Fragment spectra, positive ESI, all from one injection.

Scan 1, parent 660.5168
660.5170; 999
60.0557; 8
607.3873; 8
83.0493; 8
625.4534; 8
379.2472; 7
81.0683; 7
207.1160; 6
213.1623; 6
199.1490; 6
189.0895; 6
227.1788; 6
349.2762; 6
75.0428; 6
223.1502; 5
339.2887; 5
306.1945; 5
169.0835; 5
Ion C38H71NNaO6+, likely [M+Na]+ of C38H71NO6; structure open. This ion alone may not settle the call. (p = 0.81). tR 569 s.
Peaks: 83.0493: C5H7O+ | 169.0835: C7H14NaO3+ | 189.0895: C10H14NaO2+ | 199.1490: C15H19+ | 207.1160: C16H15+ | 227.1788: C17H23+ | 349.2762: C25H35N+• | 660.5170: precursor

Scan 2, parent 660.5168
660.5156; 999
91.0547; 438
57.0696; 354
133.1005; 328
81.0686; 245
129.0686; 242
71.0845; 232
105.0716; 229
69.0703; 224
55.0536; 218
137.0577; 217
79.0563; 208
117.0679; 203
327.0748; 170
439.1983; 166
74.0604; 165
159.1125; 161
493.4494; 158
Low-mass fragments fit 133.1005 C10H13+, 91.0547 C7H7+, 74.0604 C3H8NO+, 69.0703 C5H9+, 57.0696 C4H9+, 55.0536 C4H7+. Commonly read as 91.0547 (benzyl or tropylium), though other structures fit. Formula: undetermined. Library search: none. tR 569 s.

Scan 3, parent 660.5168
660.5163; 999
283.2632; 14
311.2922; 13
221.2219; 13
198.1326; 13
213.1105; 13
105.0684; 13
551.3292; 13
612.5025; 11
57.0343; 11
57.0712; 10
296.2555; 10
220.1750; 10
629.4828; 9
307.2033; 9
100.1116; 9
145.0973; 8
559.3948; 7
Ion formula C38H71NNaO6+; adduct and structure open. This ion alone may not settle the call. tR 570 s.

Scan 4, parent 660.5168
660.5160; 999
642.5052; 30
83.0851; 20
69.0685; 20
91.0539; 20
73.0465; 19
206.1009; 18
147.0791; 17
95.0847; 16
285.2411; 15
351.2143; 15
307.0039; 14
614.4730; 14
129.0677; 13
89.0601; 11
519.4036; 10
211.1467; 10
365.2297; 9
Best ion formula, uncertain: C38H71NNaO6+. (p = 0.54). tR 570 s.
Ranked candidates for C38H71NO6 [M+Na]+: CCCCCCCCCCCCCCCCCC(=O)OCC1(CC)COC2(CC(C)(CC)N(OC(C)=O)C(C)(CC)C2C)OC1, p=13% | other, p=87%
Peaks: 83.0851: C6H11+ | 91.0539: C7H7+ | 95.0847: C7H11+ | 285.2411: C17H33O3+ | 351.2143: C18H32NaO5+ | 365.2297: C19H34NaO5+ | 614.4730: C36H65NNaO5+ (C2H6O lost) | 642.5052: C38H69NNaO5+ (H2O lost) | 660.5160: precursor

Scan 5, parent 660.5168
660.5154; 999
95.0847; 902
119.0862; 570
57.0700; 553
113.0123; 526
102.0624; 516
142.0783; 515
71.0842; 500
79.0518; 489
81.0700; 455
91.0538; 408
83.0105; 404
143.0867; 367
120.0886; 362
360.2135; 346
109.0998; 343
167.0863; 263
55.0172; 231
Low-mass fragments fit 167.0863 C13H11+, 119.0862 C9H11+, 95.0847 C7H11+, 91.0538 C7H7+, 81.0700 C6H9+, 57.0700 C4H9+, 55.0172 C3H3O+. Commonly read as 91.0538 (benzyl or tropylium), though other structures fit. Formula: undetermined. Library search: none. tR 570 s.

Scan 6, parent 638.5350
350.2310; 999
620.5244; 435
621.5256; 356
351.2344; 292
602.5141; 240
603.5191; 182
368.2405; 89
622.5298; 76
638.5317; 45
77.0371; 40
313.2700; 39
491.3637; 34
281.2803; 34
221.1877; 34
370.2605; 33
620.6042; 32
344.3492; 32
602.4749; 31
Ion C38H72NO6+, likely [M+H]+ of C38H71NO6; structure open. (p = 0.85). tR 570 s.
Peaks: 350.2310: C20H32NO4+ | 602.5141: C38H68NO4+ (2 H2O lost) | 603.5191: C38H69NO4+• | 620.5244: C38H70NO5+ (H2O lost) | 638.5317: precursor

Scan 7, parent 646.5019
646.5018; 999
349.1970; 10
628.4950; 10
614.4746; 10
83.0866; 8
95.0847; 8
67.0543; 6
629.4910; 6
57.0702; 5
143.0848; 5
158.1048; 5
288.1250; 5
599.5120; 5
Best ion formula, uncertain: C37H69NNaO6+. This ion alone may not settle the call. (p = 0.80). tR 575 s.
Peaks: 57.0702: C4H9+ | 67.0543: C5H7+ | 95.0847: C7H11+ | 143.0848: C11H11+ | 349.1970: C18H30NaO5+ | 614.4746: C36H65NNaO5+ (CH4O lost) | 646.5018: precursor

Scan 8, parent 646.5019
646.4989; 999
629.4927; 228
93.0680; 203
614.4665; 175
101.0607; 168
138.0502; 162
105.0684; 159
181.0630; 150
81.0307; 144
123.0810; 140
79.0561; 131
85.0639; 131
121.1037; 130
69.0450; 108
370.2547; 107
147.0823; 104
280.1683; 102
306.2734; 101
Best ion formula, uncertain: C37H69NNaO6+. This ion alone may not settle the call. tR 575 s.

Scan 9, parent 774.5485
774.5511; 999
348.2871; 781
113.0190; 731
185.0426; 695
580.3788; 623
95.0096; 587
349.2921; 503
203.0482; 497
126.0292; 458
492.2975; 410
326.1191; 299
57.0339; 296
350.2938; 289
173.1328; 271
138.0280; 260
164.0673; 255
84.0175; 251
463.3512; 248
Low-mass fragments fit 173.1328 C13H17+, 57.0339 C3H5O+. Formula: undetermined. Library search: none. tR 575 s.

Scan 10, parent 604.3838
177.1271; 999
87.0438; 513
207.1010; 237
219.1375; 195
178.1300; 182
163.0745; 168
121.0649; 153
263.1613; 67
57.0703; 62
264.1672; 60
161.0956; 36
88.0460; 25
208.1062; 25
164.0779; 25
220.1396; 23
[M+NH4]+ of C34H50O8, probably Cc1cc(CCC(=O)OCCOCCOCCOC(=O)CCc2cc(C)c(O)c(C(C)(C)C)c2)cc(C(C)(C)C)c1O. Likely class: Benzene and substituted derivatives. (p = 0.83). tR 577 s.
Ranked candidates for C34H50O8 [M+NH4]+: Cc1cc(CCC(=O)OCCOCCOCCOC(=O)CCc2cc(C)c(O)c(C(C)(C)C)c2)cc(C(C)(C)C)c1O, p=83% | other, p=17%
Peaks: 57.0703: C4H9+ | 87.0438: C4H7O2+ | 121.0649: C8H9O+ | 163.0745: C10H11O2+ | 177.1271: C12H17O+ | 207.1010: C12H15O3+ | 219.1375: C14H19O2+

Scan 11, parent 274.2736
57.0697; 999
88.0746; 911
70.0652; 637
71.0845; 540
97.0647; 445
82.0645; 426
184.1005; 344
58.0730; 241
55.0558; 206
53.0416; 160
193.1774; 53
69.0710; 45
Ion C16H36NO2+, likely [M+H]+ of C16H35NO2; structure open. A better scan would help confirm this. (p = 0.75). tR 577 s.
Ranked candidates: Lauryldiethanolamine, CCCCCCCCCCCCN(CCO)CCO as [M+H]+, p=27% | Methyl pentadecanoate, CCCCCCCCCCCCCCC(=O)OC as [M+NH4]+, p=5% | Octyl octanoate, CCCCCCCCOC(=O)CCCCCCC as [M+NH4]+, p=3% | other, p=65%
Peaks: 57.0697: C4H9+ | 70.0652: C4H8N+ | 71.0845: C5H11+ | 82.0645: C5H8N+ (C11H28O2 lost) | 97.0647: C6H9O+ (C10H27NO lost)

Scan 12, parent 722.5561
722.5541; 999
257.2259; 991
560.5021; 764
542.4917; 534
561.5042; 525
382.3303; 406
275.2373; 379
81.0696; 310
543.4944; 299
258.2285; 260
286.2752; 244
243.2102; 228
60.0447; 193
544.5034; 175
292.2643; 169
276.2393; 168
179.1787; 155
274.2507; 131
Tentatively the lipid HexCer 36:3;O3 (C42H77NO9, [M+H-H2O]+). (p = 0.75). tR 578 s.
Peaks: 60.0447: C2H6NO+ | 81.0696: C6H9+ | 179.1787: C13H23+ | 243.2102: C18H27+ | 257.2259: C19H29+ | 275.2373: C19H31O+ | 286.2752: C17H36NO2+ | 292.2643: C19H34NO+ | 382.3303: C23H44NO3+ | 542.4917: C36H64NO2+ (C6H12O6 lost) | 543.4944: C40H63+ (C2H13NO8 lost) | 560.5021: C36H66NO3+ (C6H10O5 lost) | 561.5042: C40H65O+ (C2H11NO7 lost) | 722.5541: precursor

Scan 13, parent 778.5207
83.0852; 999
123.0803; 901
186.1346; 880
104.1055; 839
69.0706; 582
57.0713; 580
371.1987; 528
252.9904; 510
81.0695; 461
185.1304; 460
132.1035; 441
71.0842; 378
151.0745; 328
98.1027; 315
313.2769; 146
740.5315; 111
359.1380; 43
Low-mass fragments fit 83.0852 C6H11+, 81.0695 C6H9+, 69.0706 C5H9+. Formula: undetermined. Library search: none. tR 579 s.

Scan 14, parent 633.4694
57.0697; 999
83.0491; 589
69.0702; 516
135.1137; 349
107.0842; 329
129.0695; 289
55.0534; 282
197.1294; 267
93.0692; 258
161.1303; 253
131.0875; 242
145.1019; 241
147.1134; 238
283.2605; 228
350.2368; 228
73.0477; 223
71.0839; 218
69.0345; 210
Low-mass fragments fit 145.1019 C11H13+, 129.0695 C10H9+, 93.0692 C7H9+, 83.0491 C5H7O+, 69.0702 C5H9+, 57.0697 C4H9+, 55.0534 C4H7+. Tentative formulas, best first: C36H66NaO7+ (score 0.14, explains 65%). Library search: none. tR 580 s.

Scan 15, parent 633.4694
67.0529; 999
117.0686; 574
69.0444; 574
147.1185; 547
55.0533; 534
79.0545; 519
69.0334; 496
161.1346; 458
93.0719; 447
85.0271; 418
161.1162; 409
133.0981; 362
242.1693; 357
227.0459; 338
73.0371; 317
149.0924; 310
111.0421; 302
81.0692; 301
Low-mass fragments fit 81.0692 C6H9+, 79.0545 C6H7+, 69.0444 C3H5N2+. Formula: undetermined. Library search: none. tR 580 s.

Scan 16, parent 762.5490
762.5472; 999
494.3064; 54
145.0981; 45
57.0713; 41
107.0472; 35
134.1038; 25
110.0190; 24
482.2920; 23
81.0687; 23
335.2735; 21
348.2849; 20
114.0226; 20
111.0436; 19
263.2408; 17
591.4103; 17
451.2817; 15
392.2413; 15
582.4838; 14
Losses from the precursor: C6H12O6 to 582.4838. Formula: undetermined. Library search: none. tR 581 s.

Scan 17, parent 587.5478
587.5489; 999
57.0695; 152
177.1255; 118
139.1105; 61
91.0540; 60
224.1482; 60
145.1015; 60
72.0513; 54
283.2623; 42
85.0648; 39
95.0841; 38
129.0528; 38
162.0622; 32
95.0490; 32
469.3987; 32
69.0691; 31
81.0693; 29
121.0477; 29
Best ion formula, uncertain: C36H72N2NaO2+. This ion alone may not settle the call. (p = 0.63). tR 582 s.
Peaks: 57.0695: C4H9+ | 69.0691: C5H9+ | 81.0693: C6H9+ | 85.0648: C5H9O+ | 91.0540: C7H7+ | 95.0490: C6H7O+ | 145.1015: C11H13+ | 177.1255: C10H18NaO+ | 283.2623: C18H35O2+ | 587.5489: precursor

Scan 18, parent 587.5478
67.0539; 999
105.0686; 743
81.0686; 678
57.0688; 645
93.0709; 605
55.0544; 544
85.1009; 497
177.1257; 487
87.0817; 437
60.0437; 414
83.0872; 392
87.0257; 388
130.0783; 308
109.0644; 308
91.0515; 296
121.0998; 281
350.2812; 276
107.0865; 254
Best ion formula, uncertain: C36H72N2NaO2+. This ion alone may not settle the call. tR 582 s.

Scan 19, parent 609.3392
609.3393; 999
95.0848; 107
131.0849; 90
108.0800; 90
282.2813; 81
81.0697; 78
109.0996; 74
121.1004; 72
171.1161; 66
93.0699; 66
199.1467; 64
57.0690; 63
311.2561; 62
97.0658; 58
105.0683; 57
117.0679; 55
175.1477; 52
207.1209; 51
Best ion formula, uncertain: C34H50NaO8+. (p = 0.54). tR 582 s.
Peaks: 57.0690: C4H9+ | 81.0697: C6H9+ | 93.0699: C7H9+ | 95.0848: C7H11+ | 121.1004: C9H13+ | 131.0849: C10H11+ | 171.1161: C13H15+ | 175.1477: C13H19+ | 609.3393: precursor

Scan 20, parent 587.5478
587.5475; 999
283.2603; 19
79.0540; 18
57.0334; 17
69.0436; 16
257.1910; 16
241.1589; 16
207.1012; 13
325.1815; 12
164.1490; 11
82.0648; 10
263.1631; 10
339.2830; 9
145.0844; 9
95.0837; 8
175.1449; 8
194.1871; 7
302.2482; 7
Best ion formula, uncertain: C36H72N2NaO2+. This ion alone may not settle the call. tR 583 s.

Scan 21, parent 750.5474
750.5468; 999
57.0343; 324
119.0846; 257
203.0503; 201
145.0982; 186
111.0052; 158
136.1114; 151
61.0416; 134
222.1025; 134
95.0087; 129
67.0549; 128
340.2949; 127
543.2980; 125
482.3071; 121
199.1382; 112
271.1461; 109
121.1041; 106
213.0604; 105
Best ion formula, uncertain: C43H77NO7P+. A better scan would help confirm this. tR 583 s.

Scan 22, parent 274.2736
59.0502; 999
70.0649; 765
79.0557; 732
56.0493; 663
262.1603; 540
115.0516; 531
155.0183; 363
Best ion formula, uncertain: C16H36NO2+. tR 583 s.

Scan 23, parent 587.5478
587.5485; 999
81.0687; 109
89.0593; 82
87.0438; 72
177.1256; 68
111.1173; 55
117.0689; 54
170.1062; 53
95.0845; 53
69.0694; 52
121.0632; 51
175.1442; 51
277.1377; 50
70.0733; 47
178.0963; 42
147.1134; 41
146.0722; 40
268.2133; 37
Best ion formula, uncertain: C36H72N2NaO2+. This ion alone may not settle the call. (p = 0.65). tR 584 s.
Peaks: 69.0694: C5H9+ | 87.0438: C4H7O2+ | 95.0845: C7H11+ | 111.1173: C8H15+ | 117.0689: C9H9+ | 121.0632: C6H10NaO+ | 175.1442: C8H19N2O2+ | 177.1256: C10H18NaO+ | 587.5485: precursor

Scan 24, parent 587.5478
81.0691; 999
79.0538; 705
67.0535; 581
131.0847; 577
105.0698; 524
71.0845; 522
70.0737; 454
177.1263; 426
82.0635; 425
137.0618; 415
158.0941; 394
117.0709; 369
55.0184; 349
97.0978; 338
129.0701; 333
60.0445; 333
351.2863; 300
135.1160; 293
Best ion formula, uncertain: C36H72N2NaO2+. This ion alone may not settle the call. (p = 0.66). tR 584 s.
Peaks: 55.0184: C3H3O+ | 60.0445: C2H6NO+ | 67.0535: C5H7+ | 79.0538: C6H7+ | 81.0691: C6H9+ | 82.0635: C3H9NNa+ | 105.0698: C8H9+ | 129.0701: C10H9+ | 131.0847: C10H11+ | 135.1160: C10H15+ | 177.1263: C12H17O+

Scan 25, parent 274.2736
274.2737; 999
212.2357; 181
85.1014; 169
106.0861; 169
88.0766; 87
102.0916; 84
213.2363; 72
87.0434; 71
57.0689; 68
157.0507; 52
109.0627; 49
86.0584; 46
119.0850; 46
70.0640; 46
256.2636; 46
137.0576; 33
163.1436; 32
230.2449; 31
Ion formula C16H36NO2+; adduct and structure open. Likely class: Organonitrogen compounds. (p = 0.98). tR 584 s.
Peaks: 57.0689: C4H9+ | 85.1014: C6H13+ (C10H23NO2 lost) | 87.0434: C4H7O2+ (C12H29N lost) | 88.0766: C4H10NO+ (C12H26O lost) | 102.0916: C5H12NO+ (C11H24O lost) | 106.0861: C4H12NO2+ (C12H24 lost) | 256.2636: C16H34NO+ (H2O lost) | 274.2737: precursor

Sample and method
Organism or sample type: Tunicata
MS platform: 6545 Q-TOF LC/MS
Preparation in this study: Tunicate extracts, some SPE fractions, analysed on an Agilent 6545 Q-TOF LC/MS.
Method: Agilent 6545 Q-TOF LC/MS
Material: tunicate
Title: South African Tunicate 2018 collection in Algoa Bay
